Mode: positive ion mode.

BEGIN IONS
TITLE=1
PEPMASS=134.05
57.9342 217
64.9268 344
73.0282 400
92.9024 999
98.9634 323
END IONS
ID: Reads as inorganic or metal-containing ion. Estimated probability 0.80. RT = 749 s

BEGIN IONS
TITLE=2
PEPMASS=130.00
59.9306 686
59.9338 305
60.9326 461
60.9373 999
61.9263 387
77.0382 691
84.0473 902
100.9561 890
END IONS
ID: Reads as inorganic or metal-containing ion. This scan alone may not settle the call. Estimated probability 0.78. RT = 745 s

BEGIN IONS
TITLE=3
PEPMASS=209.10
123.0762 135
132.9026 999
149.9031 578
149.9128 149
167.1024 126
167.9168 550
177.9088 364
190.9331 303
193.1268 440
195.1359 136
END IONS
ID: Reads as inorganic or metal-containing ion. This scan alone may not settle the call. Estimated probability 0.78. RT = 748 s

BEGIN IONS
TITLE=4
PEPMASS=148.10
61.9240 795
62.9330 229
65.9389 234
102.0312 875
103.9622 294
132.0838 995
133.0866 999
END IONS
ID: Reads as inorganic or metal-containing ion. This scan alone may not settle the call. Estimated probability 0.78. RT = 749 s

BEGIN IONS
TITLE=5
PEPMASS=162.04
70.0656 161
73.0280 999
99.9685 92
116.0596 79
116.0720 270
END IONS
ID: By mass alone: 73.0280 C3H5O2+. RT = 749 s

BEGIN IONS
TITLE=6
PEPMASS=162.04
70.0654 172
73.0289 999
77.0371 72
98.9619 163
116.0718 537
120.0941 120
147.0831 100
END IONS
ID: By mass alone: 73.0289 C3H5O2+. RT = 746 s

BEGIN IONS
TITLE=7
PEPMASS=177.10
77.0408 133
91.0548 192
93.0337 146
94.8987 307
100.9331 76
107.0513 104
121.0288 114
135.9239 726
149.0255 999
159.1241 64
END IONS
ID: Reads as inorganic or metal-containing ion. This scan alone may not settle the call. Estimated probability 0.78. RT = 745 s

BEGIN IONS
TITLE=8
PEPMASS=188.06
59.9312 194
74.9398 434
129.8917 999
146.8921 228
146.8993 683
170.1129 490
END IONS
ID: Reads as inorganic or metal-containing ion. This scan alone may not settle the call. Estimated probability 0.78. RT = 749 s

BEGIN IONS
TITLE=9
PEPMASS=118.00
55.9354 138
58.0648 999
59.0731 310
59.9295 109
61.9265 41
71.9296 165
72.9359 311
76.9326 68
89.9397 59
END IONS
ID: Reads as inorganic or metal-containing ion. This scan alone may not settle the call. Estimated probability 0.78. RT = 747 s

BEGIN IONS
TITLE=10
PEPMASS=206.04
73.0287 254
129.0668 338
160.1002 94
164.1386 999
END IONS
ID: Reads as inorganic or metal-containing ion. This scan alone may not settle the call. Estimated probability 0.78. RT = 749 s

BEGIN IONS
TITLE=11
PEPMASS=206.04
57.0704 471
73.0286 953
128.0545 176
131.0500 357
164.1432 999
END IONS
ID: Reads as inorganic or metal-containing ion. This scan alone may not settle the call. Estimated probability 0.78. RT = 747 s

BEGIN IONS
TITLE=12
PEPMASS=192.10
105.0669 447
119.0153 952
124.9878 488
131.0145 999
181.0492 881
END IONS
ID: Reads as inorganic or metal-containing ion. This scan alone may not settle the call. Estimated probability 0.78. RT = 747 s

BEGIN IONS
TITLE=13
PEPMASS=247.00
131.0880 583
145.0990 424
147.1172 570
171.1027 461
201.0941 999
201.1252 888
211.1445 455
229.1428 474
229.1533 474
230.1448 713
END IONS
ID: Unassigned. RT = 748 s

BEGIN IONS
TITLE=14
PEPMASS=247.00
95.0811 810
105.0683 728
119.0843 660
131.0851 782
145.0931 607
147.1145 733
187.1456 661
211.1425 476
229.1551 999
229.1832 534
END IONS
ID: No annotation. RT = 746 s

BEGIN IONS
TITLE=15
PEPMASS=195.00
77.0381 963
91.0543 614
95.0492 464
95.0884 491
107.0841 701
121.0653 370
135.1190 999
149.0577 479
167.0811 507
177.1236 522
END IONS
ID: No confident match or formula. RT = 745 s

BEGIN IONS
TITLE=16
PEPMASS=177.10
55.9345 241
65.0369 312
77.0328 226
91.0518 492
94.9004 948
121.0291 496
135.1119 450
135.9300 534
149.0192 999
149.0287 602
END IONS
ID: Reads as inorganic or metal-containing ion. This scan alone may not settle the call. Estimated probability 0.78. RT = 747 s

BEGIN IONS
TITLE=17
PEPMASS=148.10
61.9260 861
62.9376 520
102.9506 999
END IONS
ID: Reads as inorganic or metal-containing ion. This scan alone may not settle the call. Estimated probability 0.78. RT = 747 s

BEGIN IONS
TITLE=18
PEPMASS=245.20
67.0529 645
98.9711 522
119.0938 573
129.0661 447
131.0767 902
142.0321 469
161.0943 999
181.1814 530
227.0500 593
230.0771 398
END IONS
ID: Unassigned. RT = 748 s

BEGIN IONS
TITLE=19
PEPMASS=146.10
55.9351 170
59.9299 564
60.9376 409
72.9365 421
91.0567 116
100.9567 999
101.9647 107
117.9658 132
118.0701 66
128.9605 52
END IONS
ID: Reads as inorganic or metal-containing ion. Estimated probability 0.80. RT = 747 s

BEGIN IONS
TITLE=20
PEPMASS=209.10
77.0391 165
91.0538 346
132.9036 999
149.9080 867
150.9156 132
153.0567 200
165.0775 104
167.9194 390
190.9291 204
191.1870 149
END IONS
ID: Reads as inorganic or metal-containing ion. Estimated probability 0.80. RT = 745 s

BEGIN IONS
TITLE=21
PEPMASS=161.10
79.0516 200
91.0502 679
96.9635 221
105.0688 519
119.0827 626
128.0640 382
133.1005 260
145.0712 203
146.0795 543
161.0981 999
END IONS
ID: Reads as inorganic or metal-containing ion. This scan alone may not settle the call. Estimated probability 0.78. The spectrum may be mixed. RT = 747 s

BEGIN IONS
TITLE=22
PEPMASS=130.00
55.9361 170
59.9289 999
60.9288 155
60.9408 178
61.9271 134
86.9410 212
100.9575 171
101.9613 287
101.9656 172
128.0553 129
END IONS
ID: Reads as inorganic or metal-containing ion. Estimated probability 0.80. RT = 748 s

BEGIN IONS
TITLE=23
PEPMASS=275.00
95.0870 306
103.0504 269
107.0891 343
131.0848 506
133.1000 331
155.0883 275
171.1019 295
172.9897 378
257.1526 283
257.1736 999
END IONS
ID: No confident match or formula. RT = 748 s

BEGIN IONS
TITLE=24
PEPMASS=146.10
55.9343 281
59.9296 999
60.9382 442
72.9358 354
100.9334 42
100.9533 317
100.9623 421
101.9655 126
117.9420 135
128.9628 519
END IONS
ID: Reads as inorganic or metal-containing ion. Estimated probability 0.80. RT = 750 s

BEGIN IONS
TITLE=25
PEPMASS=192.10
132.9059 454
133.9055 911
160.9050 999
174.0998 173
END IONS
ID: Reads as inorganic or metal-containing ion. This scan alone may not settle the call. Estimated probability 0.78. RT = 749 s

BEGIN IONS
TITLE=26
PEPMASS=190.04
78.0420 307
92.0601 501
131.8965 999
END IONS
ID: Reads as inorganic or metal-containing ion. This scan alone may not settle the call. Estimated probability 0.78. RT = 746 s

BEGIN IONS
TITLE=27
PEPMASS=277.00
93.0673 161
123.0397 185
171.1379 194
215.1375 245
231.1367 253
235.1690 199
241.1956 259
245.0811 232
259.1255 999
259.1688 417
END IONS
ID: Unassigned. RT = 748 s

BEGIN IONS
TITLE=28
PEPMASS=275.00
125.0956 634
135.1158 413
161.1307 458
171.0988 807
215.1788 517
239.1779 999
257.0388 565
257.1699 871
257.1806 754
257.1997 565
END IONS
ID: No annotation. RT = 746 s

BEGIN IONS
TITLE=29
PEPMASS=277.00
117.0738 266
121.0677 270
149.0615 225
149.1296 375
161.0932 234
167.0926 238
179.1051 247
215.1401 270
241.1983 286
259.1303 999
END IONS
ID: Unassigned. RT = 745 s

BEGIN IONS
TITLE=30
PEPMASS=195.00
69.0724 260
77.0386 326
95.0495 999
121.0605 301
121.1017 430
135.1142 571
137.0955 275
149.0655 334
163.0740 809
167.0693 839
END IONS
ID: Unknown. RT = 748 s

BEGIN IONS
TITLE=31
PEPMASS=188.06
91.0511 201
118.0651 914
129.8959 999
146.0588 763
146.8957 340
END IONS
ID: Reads as inorganic or metal-containing ion. This scan alone may not settle the call. Estimated probability 0.78. RT = 746 s

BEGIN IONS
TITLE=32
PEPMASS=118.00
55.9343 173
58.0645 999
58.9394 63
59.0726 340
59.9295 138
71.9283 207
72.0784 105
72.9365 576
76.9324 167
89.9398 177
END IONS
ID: Reads as inorganic or metal-containing ion. Estimated probability 0.80. RT = 745 s

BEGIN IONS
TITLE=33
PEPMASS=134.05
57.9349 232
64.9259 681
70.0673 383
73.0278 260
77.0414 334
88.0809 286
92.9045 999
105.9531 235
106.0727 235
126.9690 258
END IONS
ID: Reads as inorganic or metal-containing ion. This scan alone may not settle the call. Estimated probability 0.78. RT = 747 s

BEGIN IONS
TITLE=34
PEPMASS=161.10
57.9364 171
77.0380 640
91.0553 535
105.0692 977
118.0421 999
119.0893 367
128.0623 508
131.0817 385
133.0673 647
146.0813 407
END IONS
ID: Reads as inorganic or metal-containing ion. This scan alone may not settle the call. Estimated probability 0.78. RT = 745 s

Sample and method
Organism: Mus musculus
Instrument: ABI Sciex 5600 TripleTOF
Study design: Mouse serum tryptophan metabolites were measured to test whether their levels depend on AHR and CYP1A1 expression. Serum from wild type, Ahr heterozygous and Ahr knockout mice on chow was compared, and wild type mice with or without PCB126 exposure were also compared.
Treatment: none (chow diet)
Genotype: Ahr knockout (Ahr-/-)
Material: serum
Sample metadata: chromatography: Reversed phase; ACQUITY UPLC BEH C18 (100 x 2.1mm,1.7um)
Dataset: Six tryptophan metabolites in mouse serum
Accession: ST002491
